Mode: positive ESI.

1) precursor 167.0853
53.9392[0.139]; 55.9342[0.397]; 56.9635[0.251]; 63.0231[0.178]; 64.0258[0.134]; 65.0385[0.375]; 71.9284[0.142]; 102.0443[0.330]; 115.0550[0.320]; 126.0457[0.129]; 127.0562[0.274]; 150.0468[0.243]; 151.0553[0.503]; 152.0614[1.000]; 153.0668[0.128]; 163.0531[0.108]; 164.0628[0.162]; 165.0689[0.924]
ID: The ion is C13H11+. Elutes at 8.2 min.

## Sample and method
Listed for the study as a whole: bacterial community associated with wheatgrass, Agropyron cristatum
Mass spectrometer: Agilent iFunnel 6550 Q-ToF LC/MS System
Study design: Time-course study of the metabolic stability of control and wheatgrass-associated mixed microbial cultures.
Preparation in this study: Agilent Eclipse C18 column (1.8 um, 2.1x50 mm), water/acetonitrile gradient with 0.1% formic acid, 2-98% in 18 min, 0.4 mL/min; Agilent 6550 Q-ToF, positive mode MS/MS.
Material: mixed microbial culture
Study: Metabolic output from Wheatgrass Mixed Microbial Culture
Keywords: stability, MMC
